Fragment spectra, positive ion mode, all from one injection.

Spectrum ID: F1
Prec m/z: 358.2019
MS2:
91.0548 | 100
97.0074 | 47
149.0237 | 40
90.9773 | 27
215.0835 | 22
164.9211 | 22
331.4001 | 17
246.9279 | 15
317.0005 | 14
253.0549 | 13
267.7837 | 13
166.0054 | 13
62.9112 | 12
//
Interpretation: Ion formula probably C21H28NO4+. A better scan would help confirm this. Much of the strong signal is not assigned to this ion. tR 34.5 min. Energy setting: 27.5.

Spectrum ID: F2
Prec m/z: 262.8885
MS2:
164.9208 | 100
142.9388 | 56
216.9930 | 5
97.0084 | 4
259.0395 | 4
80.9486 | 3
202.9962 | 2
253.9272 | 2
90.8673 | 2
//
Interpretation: Reads as inorganic or metal-containing ion. tR 34.5 min. Energy setting: 27.5.

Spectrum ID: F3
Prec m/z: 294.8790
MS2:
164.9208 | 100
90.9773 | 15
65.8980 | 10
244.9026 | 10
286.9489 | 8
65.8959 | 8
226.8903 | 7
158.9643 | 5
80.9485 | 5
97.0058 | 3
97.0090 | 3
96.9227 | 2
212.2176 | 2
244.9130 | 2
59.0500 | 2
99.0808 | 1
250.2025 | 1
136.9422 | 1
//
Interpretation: Reads as inorganic or metal-containing ion. tR 34.5 min. Energy setting: 27.5.

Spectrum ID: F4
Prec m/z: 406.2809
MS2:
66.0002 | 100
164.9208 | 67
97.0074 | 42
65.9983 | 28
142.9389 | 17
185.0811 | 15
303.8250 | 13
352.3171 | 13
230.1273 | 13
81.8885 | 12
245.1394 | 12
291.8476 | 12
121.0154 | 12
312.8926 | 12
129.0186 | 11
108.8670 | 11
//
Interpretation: Ion formula probably C20H40NO7+. This spectrum alone may not be enough to confirm it. Much of the strong signal is not assigned to this ion. tR 34.5 min. Energy setting: 27.5.

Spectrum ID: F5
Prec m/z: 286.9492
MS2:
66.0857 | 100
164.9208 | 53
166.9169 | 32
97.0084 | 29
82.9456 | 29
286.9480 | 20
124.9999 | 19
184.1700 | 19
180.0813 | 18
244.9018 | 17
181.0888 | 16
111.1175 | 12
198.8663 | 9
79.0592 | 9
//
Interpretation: Reads as inorganic or metal-containing ion. A better scan would help confirm this. The spectrum may be mixed. tR 34.5 min. Energy setting: 27.5.

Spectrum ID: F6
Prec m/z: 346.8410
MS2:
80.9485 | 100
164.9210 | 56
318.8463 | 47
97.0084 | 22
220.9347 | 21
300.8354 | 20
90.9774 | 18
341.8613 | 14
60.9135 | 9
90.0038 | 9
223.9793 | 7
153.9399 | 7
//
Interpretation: Reads as inorganic or metal-containing ion. tR 34.5 min. Energy setting: 27.5.

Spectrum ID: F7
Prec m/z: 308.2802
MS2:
101.0603 | 100 (C5H9O2+)
97.0088 | 77
89.0604 | 70
164.9209 | 68
151.0968 | 65 (C6H15O4+ (loss of C10H23N))
97.0054 | 48
71.0864 | 36 (C5H11+)
297.7280 | 25
133.0862 | 25
164.1669 | 24
269.0071 | 23
85.1017 | 23 (C6H13+)
188.1303 | 23
61.9102 | 22
//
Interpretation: Ion C16H38NO4+, likely [M+NH4]+ of C16H34O4; structure open. Likely class: Organooxygen compounds. The spectrum may be mixed. tR 34.5 min. Energy setting: 27.5.
Candidates for C16H34O4 [M+NH4]+, with the chance of each: 2-[2-(2-decoxyethoxy)ethoxy]ethanol, CCCCCCCCCCOCCOCCOCCO 20% | 2-[2-(2-decan-2-yloxyethoxy)ethoxy]ethanol, CCCCCCCCC(C)OCCOCCOCCO 16% | 2-[2-[2-(3-methylnonoxy)ethoxy]ethoxy]ethanol, CCCCCCC(C)CCOCCOCCOCCO 3% | 2-[2-(2-decan-3-yloxyethoxy)ethoxy]ethanol, CCCCCCCC(CC)OCCOCCOCCO 3% | not listed 58%

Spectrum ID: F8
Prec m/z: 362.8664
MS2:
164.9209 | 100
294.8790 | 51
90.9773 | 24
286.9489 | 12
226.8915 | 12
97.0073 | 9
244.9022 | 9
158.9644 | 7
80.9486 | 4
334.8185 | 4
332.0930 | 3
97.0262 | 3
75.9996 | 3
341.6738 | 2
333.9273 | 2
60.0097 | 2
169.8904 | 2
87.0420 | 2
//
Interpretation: Reads as inorganic or metal-containing ion. tR 34.5 min. Energy setting: 27.5.

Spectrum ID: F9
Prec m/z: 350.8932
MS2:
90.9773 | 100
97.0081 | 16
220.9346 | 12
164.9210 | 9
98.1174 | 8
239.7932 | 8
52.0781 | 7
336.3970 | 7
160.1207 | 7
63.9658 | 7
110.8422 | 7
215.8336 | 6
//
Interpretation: Reads as inorganic or metal-containing ion. tR 34.5 min. Energy setting: 27.5.

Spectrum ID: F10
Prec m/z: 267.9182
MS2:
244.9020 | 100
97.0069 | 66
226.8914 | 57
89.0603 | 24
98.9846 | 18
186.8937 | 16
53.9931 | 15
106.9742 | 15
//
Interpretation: Reads as inorganic or metal-containing ion. A better scan would help confirm this. The spectrum may be mixed. tR 34.5 min. Energy setting: 27.5.

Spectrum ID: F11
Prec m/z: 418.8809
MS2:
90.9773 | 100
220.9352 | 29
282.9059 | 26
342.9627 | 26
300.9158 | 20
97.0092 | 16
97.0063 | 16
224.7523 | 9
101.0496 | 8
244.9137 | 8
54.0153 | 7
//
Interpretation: Reads as inorganic or metal-containing ion. tR 34.5 min. Energy setting: 27.5.

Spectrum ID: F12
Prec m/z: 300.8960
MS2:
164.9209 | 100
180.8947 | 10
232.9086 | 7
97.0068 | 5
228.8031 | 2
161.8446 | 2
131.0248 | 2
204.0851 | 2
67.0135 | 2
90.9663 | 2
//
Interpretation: Reads as inorganic or metal-containing ion. The spectrum may be mixed. tR 34.5 min. Energy setting: 27.5.

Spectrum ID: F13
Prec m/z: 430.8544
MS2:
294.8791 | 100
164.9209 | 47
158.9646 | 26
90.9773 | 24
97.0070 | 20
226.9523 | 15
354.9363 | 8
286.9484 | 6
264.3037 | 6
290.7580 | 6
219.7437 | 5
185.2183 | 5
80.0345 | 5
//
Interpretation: Reads as inorganic or metal-containing ion. The spectrum may be mixed. tR 34.5 min. Energy setting: 27.5.

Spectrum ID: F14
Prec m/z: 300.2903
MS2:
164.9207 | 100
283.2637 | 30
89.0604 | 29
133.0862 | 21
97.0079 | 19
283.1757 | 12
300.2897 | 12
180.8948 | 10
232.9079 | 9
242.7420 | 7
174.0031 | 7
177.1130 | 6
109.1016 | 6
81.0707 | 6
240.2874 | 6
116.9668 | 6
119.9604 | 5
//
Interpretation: Ion formula probably C18H38NO2+. Much of the strong signal is not assigned to this ion. The spectrum may be mixed. tR 34.5 min. Energy setting: 27.5.

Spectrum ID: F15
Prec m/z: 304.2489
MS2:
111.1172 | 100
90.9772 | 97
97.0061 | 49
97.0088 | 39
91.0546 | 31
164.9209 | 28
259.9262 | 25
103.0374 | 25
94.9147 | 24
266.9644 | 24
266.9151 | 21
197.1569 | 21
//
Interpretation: Ion formula probably C16H34NO4+. A better scan would help confirm this. Much of the strong signal is not assigned to this ion. The spectrum may be mixed. tR 34.5 min. Energy setting: 27.5.

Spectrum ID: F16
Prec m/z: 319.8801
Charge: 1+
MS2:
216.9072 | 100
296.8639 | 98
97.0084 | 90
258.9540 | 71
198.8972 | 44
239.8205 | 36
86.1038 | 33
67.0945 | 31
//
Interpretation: Reads as inorganic or metal-containing ion. tR 34.5 min. Energy setting: 27.5.

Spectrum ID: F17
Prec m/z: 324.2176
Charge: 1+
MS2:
149.0238 | 100 (C8H5O3+ (loss of C10H25NO))
97.0078 | 61
87.0448 | 46 (C4H7O2+)
209.0806 | 25
115.0759 | 23 (C6H11O2+)
207.0661 | 21
55.0018 | 19
103.0276 | 19
180.2019 | 19
95.9053 | 18
54.9435 | 17
//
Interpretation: Ion formula probably C18H30NO4+. tR 34.6 min. Energy setting: 27.5.

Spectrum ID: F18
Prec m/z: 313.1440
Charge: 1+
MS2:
91.0549 | 100 (C7H7+)
149.0237 | 29 (C8H5O3+ (loss of C11H16O))
164.9209 | 6
209.0811 | 5 (C11H13O4+ (loss of C8H8))
59.0500 | 4 (C3H7O+)
159.0212 | 4
191.0704 | 4
97.0062 | 3
97.0090 | 2
57.0708 | 2
167.0345 | 2
90.9774 | 2
135.9183 | 2
166.9165 | 2
119.9411 | 2
59.9114 | 1
//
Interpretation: [M+H]+ of C19H20O4; probably Benzyl butyl phthalate, CCCCOC(=O)c1ccccc1C(=O)OCc1ccccc1 or a near isomer. Likely class: Benzene and substituted derivatives. tR 34.6 min. Energy setting: 27.5.
Candidates for C19H20O4 [M+H]+, with the chance of each: Benzyl butyl phthalate, CCCCOC(=O)c1ccccc1C(=O)OCc1ccccc1 82% | not listed 18%

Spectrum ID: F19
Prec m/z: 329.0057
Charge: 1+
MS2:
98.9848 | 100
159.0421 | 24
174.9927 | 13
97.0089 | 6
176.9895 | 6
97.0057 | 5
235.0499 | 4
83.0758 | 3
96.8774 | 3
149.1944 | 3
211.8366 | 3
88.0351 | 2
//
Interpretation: Ion formula probably C9H19Cl3O4P+. What was isolated is the M+2 isotope of that ion. tR 34.6 min. Energy setting: 27.5.

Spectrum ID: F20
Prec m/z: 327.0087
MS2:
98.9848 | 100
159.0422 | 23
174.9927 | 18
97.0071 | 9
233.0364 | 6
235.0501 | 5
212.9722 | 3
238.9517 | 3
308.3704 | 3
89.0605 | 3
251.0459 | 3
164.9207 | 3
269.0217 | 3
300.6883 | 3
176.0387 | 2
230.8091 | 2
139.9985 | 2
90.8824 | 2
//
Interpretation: Ion formula probably C9H19Cl3O4P+. tR 34.6 min. Energy setting: 27.5.

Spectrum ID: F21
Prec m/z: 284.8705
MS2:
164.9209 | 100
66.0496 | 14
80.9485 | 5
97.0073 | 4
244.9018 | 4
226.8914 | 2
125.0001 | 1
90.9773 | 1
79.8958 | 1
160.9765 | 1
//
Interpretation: Reads as inorganic or metal-containing ion. The spectrum may be mixed. tR 34.6 min. Energy setting: 27.5.

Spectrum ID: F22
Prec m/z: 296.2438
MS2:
59.0500 | 100 (C3H7O+)
117.0915 | 58 (C6H13O2+ (loss of C8H21NO3))
101.0602 | 43 (C5H9O2+ (loss of C9H25NO3))
90.9772 | 39
164.9207 | 29
97.0082 | 23
80.9485 | 18
101.0969 | 15 (C6H13O+ (loss of C8H21NO4))
87.0446 | 15 (C4H7O2+)
166.9168 | 14
269.0184 | 14
232.9246 | 13
171.0449 | 12
251.1846 | 12
158.9231 | 11
148.0543 | 11
198.7946 | 11
79.9998 | 11
//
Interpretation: Ion formula probably C14H34NO5+. This spectrum alone may not be enough to confirm it. The spectrum may be mixed. tR 34.6 min. Energy setting: 27.5.
Candidates for C14H30O5 [M+NH4]+, with the chance of each: 1-[2-[2-[2-(2-ethoxyethoxy)ethoxy]ethoxy]ethoxy]butane, CCCCOCCOCCOCCOCCOCC 35% | not listed 65%

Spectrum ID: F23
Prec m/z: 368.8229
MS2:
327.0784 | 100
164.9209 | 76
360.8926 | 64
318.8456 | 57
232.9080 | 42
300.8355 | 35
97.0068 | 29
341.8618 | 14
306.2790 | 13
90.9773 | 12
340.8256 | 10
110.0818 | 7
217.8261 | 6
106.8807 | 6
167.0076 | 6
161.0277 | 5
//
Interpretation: Reads as inorganic or metal-containing ion. The spectrum may be mixed. tR 34.6 min. Energy setting: 27.5.

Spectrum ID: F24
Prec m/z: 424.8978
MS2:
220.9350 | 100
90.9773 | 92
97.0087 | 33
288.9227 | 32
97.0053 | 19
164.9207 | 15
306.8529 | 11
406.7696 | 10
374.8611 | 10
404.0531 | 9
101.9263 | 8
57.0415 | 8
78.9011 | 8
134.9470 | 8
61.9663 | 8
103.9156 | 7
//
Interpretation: Reads as inorganic or metal-containing ion. A better scan would help confirm this. tR 34.6 min. Energy setting: 27.5.

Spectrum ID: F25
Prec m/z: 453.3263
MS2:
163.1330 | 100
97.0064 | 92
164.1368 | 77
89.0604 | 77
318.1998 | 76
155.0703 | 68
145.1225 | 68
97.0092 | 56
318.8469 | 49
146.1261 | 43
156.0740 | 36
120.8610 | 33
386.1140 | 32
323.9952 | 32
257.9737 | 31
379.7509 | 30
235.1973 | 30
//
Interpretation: Ion formula C22H46NO8+; adduct and structure open. What was isolated is the M+1 isotope of that ion. tR 34.6 min. Energy setting: 27.5.

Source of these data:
Organism: Homo sapiens
Mass spectrometer: Thermo Q Exactive Orbitrap
Strain: TERT-hWA
Method: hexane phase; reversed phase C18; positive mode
Treatment: adipogenic differentiation cocktail
Material: Adipocyte spheroids
Extract: hexane phase
Time: day 19
Dataset: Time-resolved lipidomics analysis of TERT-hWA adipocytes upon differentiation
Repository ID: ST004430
